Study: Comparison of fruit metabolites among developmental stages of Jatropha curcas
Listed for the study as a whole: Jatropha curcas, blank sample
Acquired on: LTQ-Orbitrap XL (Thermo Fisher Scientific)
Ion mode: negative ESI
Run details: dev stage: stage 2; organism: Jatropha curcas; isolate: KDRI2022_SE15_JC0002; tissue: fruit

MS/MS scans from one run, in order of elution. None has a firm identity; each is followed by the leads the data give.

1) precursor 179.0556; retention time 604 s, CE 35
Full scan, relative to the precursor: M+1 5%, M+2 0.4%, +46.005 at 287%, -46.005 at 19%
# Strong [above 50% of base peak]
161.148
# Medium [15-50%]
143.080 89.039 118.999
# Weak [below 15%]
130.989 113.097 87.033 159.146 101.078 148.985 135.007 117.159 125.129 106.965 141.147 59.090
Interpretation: Best ion formula, uncertain: C6H11O6-. This scan alone may not settle the call. Much of the strong signal is not assigned to this ion.

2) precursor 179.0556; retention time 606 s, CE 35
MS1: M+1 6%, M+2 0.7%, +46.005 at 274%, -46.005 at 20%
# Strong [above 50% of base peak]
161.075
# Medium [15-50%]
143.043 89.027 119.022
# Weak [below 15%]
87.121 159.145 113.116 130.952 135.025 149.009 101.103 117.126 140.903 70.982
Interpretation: Best ion formula, uncertain: C6H11O6-. This scan alone may not settle the call. Much of the strong signal is not assigned to this ion.

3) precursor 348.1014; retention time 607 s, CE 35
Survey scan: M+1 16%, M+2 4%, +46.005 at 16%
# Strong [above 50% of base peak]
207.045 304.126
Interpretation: [M-H]- of C16H19N3O4S; a weak lead is Ampicillin, CC1(C)SC2C(NC(=O)C(N)c3ccccc3)C(=O)N2C1C(=O)O or something close to it. This scan alone may not settle the call. Confidence 0.68.
Structure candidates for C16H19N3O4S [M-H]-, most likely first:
  Ampicillin, CC1(C)SC2C(NC(=O)C(N)c3ccccc3)C(=O)N2C1C(=O)O 0.68
  Penicillin T, CC1(C)SC2C(NC(=O)Cc3ccc(N)cc3)C(=O)N2C1C(=O)O 0.03
  none of these 0.29

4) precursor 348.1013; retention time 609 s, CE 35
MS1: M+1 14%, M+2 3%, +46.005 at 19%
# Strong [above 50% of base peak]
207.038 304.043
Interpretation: [M-H]- of C16H19N3O4S; a weak lead is Ampicillin, CC1(C)SC2C(NC(=O)C(N)c3ccccc3)C(=O)N2C1C(=O)O or something close to it. This scan alone may not settle the call. Confidence 0.68.
Structure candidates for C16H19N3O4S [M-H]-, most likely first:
  Ampicillin, CC1(C)SC2C(NC(=O)C(N)c3ccccc3)C(=O)N2C1C(=O)O 0.68
  Penicillin T, CC1(C)SC2C(NC(=O)Cc3ccc(N)cc3)C(=O)N2C1C(=O)O 0.03
  none of these 0.29

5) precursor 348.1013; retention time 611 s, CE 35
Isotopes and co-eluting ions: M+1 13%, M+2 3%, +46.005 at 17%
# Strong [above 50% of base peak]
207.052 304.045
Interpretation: [M-H]- of C16H19N3O4S; a weak lead is Ampicillin, CC1(C)SC2C(NC(=O)C(N)c3ccccc3)C(=O)N2C1C(=O)O or something close to it. This scan alone may not settle the call. Confidence 0.68.
Structure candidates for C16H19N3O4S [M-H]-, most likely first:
  Ampicillin, CC1(C)SC2C(NC(=O)C(N)c3ccccc3)C(=O)N2C1C(=O)O 0.68
  Penicillin T, CC1(C)SC2C(NC(=O)Cc3ccc(N)cc3)C(=O)N2C1C(=O)O 0.03
  none of these 0.29

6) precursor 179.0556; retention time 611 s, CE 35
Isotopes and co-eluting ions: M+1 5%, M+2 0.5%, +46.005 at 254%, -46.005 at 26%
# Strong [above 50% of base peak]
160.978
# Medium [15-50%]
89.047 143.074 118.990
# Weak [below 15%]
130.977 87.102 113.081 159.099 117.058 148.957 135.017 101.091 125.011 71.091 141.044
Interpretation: Best ion formula, uncertain: C6H11O6-. This scan alone may not settle the call. Much of the strong signal is not assigned to this ion.

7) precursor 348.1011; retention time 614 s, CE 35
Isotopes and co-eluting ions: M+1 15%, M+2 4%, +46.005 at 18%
# Strong [above 50% of base peak]
207.057 [C13H7N2O-] 304.017
Interpretation: Likely Ampicillin, CC1(C)SC2C(NC(=O)C(N)c3ccccc3)C(=O)N2C1C(=O)O or a close isomer (C16H19N3O4S, [M-H]-). Confidence 0.77.
Structure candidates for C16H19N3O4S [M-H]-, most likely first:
  Ampicillin, CC1(C)SC2C(NC(=O)C(N)c3ccccc3)C(=O)N2C1C(=O)O 0.28
  Penicillin T, CC1(C)SC2C(NC(=O)Cc3ccc(N)cc3)C(=O)N2C1C(=O)O 0.05
  none of these 0.67

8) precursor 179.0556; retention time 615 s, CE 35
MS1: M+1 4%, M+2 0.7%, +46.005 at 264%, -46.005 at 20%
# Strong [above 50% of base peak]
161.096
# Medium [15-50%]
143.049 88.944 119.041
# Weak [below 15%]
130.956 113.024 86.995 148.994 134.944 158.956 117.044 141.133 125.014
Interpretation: Best ion formula, uncertain: C6H11O6-. This scan alone may not settle the call. Much of the strong signal is not assigned to this ion.

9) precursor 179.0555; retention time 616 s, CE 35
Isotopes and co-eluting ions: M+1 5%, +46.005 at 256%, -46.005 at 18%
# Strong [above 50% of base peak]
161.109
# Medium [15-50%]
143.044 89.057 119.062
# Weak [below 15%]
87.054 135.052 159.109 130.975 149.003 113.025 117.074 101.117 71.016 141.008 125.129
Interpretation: Best ion formula, uncertain: C6H11O6-. This scan alone may not settle the call. Much of the strong signal is not assigned to this ion.

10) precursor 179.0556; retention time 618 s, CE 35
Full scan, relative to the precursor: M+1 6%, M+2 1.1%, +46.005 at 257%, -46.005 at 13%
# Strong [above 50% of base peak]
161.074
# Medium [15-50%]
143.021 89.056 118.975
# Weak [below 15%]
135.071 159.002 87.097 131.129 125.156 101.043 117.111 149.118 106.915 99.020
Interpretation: Best ion formula, uncertain: C6H11O6-. This scan alone may not settle the call. Much of the strong signal is not assigned to this ion.

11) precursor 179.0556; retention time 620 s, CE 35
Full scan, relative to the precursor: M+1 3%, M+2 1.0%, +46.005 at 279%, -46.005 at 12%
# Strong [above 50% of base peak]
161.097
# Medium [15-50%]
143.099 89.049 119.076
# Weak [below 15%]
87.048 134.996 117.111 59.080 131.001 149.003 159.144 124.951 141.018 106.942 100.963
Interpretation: Best ion formula, uncertain: C6H11O6-. This scan alone may not settle the call. Much of the strong signal is not assigned to this ion.

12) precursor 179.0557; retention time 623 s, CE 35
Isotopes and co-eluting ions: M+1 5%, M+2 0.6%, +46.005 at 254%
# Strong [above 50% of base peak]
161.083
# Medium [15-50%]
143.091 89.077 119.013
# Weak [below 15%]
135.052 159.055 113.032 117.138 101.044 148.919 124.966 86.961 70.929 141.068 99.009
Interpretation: Best ion formula, uncertain: C6H11O6-. This scan alone may not settle the call. Much of the strong signal is not assigned to this ion.

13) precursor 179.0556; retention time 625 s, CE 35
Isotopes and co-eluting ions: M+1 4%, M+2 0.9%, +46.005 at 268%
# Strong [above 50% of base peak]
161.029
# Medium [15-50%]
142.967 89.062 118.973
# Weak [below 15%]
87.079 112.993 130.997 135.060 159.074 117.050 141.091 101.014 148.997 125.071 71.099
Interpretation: Best ion formula, uncertain: C6H11O6-. This scan alone may not settle the call. Much of the strong signal is not assigned to this ion.

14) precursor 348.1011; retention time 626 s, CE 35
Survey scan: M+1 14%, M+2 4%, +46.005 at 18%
# Strong [above 50% of base peak]
207.012 [C10H7O3S-] 304.038 [C13H10N3O4S-]
Interpretation: [M-H]- of C16H19N3O4S; a weak lead is Ampicillin, CC1(C)SC2C(NC(=O)C(N)c3ccccc3)C(=O)N2C1C(=O)O or something close to it. This scan alone may not settle the call. Confidence 0.68.
Structure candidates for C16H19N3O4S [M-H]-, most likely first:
  Ampicillin, CC1(C)SC2C(NC(=O)C(N)c3ccccc3)C(=O)N2C1C(=O)O 0.68
  Penicillin T, CC1(C)SC2C(NC(=O)Cc3ccc(N)cc3)C(=O)N2C1C(=O)O 0.03
  none of these 0.29

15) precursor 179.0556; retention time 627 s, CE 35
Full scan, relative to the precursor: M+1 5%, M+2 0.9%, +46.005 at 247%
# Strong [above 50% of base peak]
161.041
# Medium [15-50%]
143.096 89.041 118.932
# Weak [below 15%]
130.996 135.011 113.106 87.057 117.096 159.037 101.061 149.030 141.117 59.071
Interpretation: Best ion formula, uncertain: C6H11O6-. This scan alone may not settle the call. Much of the strong signal is not assigned to this ion.

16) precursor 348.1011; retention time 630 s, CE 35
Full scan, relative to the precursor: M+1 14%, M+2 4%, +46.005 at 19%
# Strong [above 50% of base peak]
207.060 [C10H11N2OS-] 304.035
Interpretation: [M-H]- of C16H19N3O4S; a weak lead is Ampicillin, CC1(C)SC2C(NC(=O)C(N)c3ccccc3)C(=O)N2C1C(=O)O or something close to it. Confidence 0.64.
Structure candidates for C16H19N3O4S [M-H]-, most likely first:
  Ampicillin, CC1(C)SC2C(NC(=O)C(N)c3ccccc3)C(=O)N2C1C(=O)O 0.32
  Penicillin T, CC1(C)SC2C(NC(=O)Cc3ccc(N)cc3)C(=O)N2C1C(=O)O 0.05
  none of these 0.63
